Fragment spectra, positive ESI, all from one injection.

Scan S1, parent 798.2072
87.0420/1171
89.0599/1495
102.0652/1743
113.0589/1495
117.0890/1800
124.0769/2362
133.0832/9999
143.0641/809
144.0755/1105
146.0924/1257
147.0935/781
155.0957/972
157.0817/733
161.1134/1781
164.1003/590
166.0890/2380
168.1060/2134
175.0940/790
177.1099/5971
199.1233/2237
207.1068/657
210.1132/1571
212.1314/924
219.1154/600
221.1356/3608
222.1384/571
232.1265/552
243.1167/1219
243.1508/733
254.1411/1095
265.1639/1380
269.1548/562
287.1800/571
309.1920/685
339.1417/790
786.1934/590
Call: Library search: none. Formula: undetermined. Small ions: 89.0599 C4H9O2+, 87.0420 C4H7O2+. It comes off at 287 s.

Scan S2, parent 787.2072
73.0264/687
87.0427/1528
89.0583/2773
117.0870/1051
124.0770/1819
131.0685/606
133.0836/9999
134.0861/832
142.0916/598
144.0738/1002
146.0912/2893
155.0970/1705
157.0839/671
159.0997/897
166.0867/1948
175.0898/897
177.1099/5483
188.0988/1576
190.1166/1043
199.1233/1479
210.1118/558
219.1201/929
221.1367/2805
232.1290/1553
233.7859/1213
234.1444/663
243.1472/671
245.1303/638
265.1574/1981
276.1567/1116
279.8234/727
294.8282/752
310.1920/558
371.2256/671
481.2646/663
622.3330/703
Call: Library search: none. Formula: undetermined. Small ions: 89.0583 C4H9O2+, 87.0427 C4H7O2+, 73.0264 C3H5O2+. Commonly read as 89.0583 (polyethylene glycol unit), though other structures fit. It comes off at 286 s.

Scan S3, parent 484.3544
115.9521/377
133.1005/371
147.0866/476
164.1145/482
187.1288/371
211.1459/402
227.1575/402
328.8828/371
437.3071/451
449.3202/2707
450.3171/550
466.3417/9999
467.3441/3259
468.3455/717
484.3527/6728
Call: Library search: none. Candidate ion formulas, none certain: C29H46N3O3+ 0.47. Precursor loses H2O to 466.3417. It comes off at 257 s.

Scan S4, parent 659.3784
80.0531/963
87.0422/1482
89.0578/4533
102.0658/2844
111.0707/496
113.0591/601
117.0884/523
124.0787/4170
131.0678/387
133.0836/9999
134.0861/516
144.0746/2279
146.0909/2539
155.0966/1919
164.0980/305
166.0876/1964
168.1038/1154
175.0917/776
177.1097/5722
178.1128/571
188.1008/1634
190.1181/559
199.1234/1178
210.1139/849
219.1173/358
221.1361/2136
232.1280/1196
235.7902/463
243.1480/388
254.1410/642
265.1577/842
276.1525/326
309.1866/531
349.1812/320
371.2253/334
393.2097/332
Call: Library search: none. Formula: undetermined. Small ions: 89.0578 C4H9O2+, 87.0422 C4H7O2+. Commonly read as 89.0578 (polyethylene glycol unit), though other structures fit. It comes off at 288 s.

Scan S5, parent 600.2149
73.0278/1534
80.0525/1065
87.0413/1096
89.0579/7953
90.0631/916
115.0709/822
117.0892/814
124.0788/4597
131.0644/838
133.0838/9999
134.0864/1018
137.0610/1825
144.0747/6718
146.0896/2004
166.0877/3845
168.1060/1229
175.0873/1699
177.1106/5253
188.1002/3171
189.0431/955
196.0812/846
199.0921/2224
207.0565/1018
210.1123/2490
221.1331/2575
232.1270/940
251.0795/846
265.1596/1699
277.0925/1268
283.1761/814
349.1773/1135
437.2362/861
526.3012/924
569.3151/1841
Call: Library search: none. Formula: undetermined. Small ions: 89.0579 C4H9O2+, 87.0413 C4H7O2+, 73.0278 C3H5O2+. Commonly read as 89.0579 (polyethylene glycol unit), though other structures fit. It comes off at 284 s.

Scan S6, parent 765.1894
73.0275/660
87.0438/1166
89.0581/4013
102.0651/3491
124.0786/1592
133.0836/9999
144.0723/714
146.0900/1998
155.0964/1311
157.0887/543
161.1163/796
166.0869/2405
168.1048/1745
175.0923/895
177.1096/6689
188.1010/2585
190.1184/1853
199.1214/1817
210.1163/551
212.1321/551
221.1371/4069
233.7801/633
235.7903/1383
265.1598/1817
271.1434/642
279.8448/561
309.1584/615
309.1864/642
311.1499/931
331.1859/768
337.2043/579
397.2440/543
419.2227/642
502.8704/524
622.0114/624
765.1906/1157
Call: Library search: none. Formula: undetermined. Small ions: 89.0581 C4H9O2+, 87.0438 C4H7O2+, 73.0275 C3H5O2+. Commonly read as 89.0581 (polyethylene glycol unit), though other structures fit. It comes off at 286 s.

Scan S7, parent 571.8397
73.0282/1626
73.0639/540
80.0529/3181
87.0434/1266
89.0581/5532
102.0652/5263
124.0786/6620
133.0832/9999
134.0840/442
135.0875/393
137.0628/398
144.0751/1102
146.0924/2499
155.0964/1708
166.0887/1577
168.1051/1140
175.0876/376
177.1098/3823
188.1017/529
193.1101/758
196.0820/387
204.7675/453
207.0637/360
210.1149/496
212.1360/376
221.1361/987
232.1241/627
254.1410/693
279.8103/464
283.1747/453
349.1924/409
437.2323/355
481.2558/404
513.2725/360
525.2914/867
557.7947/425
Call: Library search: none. Formula: undetermined. Small ions: 89.0581 C4H9O2+, 87.0434 C4H7O2+, 73.0282 C3H5O2+. Commonly read as 89.0581 (polyethylene glycol unit), though other structures fit. It comes off at 291 s.

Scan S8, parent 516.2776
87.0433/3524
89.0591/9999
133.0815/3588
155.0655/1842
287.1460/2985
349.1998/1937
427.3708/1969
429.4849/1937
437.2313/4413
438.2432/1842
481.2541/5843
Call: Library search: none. Formula: undetermined. Small ions: 89.0591 C4H9O2+, 87.0433 C4H7O2+. Commonly read as 89.0591 (polyethylene glycol unit), though other structures fit. It comes off at 249 s.

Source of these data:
Species: Homo sapiens
Acquired on: maXis
Preparation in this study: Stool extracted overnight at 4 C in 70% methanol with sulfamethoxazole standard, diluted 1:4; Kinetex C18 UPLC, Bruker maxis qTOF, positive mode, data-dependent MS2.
Clinical group: Crohn's disease
Material: feces
Dataset: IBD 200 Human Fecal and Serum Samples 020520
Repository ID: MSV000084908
